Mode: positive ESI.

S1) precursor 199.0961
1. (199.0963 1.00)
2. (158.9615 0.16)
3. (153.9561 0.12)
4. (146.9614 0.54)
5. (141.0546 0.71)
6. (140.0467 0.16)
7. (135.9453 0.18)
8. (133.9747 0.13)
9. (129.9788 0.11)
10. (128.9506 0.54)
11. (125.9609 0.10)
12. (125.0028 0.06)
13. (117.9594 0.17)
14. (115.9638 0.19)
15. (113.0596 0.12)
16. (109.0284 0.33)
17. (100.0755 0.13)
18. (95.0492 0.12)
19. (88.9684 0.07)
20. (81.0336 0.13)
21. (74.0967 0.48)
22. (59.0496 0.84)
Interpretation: Composition C10H15O4+; not identified further. This scan alone may not settle the call. Eluted at 6.8 min.

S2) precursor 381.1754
1. (323.0210 0.08)
2. (311.9011 0.06)
3. (270.8824 0.07)
4. (193.8610 0.06)
5. (155.0701 1.00) C8H11O3+
6. (141.0551 0.08) C7H9O3+
7. (127.0755 0.09) C7H11O2+
8. (125.0595 0.29) C7H9O2+
9. (114.9993 0.06)
10. (99.0440 0.42) C5H7O2+
11. (97.0286 0.06) C5H5O2+
12. (95.0490 0.13) C6H7O+
13. (89.0597 0.09) C4H9O2+
14. (85.0410 0.06)
15. (80.0989 0.06)
16. (75.0443 0.11) C3H7O2+
Interpretation: C16H29O10+; most likely C16H28O10 as [M+H]+. No structure assigned. Confidence 0.86. Eluted at 6.8 min.

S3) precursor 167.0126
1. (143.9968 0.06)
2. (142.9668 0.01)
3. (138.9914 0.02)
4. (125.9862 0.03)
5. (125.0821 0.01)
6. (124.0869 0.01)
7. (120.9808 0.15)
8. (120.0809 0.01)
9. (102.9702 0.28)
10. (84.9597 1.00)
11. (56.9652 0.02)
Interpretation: Likely inorganic or metal-containing ion. Confidence 0.80. Eluted at 6.8 min.

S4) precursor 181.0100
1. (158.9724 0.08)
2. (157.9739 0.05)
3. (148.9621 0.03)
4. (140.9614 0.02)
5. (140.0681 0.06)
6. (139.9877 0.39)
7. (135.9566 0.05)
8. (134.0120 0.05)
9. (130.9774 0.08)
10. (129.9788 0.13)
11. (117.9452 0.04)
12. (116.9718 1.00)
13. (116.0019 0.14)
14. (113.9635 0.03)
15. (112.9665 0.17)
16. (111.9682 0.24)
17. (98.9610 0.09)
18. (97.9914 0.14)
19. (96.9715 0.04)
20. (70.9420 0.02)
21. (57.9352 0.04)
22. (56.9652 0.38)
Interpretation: Likely inorganic or metal-containing ion. Confidence 0.80. Eluted at 6.8 min.

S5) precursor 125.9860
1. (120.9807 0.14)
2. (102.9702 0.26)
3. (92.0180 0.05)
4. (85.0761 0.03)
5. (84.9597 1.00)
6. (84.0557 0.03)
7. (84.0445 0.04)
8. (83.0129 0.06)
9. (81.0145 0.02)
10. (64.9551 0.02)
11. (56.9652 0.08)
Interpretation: Likely calcium adduct ion: CaC3H4NO2+. Confidence 0.65. Eluted at 6.9 min.

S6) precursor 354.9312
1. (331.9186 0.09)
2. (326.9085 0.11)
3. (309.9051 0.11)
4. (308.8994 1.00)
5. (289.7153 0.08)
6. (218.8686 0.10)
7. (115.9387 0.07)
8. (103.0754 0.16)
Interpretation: Likely inorganic or metal-containing ion. Confidence 0.80. Eluted at 6.9 min.

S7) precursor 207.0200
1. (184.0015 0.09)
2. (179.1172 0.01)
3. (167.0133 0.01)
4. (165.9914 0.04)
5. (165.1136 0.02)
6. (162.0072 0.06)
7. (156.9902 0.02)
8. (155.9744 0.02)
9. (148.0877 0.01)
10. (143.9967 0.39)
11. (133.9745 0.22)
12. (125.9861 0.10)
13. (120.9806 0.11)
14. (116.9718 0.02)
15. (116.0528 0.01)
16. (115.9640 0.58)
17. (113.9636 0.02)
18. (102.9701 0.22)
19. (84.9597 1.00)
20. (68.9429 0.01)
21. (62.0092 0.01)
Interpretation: Likely inorganic or metal-containing ion. Confidence 0.80. Eluted at 6.9 min.

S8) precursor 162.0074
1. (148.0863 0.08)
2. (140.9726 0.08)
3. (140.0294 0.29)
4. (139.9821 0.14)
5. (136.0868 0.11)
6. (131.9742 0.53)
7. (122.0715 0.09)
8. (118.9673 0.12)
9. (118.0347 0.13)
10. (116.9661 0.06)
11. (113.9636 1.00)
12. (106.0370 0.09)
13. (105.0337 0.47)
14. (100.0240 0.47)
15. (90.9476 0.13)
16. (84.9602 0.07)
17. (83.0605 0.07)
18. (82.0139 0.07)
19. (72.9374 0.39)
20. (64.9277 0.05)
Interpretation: Likely inorganic or metal-containing ion. This scan alone may not settle the call. Confidence 0.60. Eluted at 6.9 min.

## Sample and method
Organism or sample type: Homo sapiens
MS platform: Q Exactive
Preparation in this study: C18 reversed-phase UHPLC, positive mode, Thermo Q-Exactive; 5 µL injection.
Time: waking
Method: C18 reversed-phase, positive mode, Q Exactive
Data set: SEED - - part 1 Jan 2018
Keywords: SEED, Human
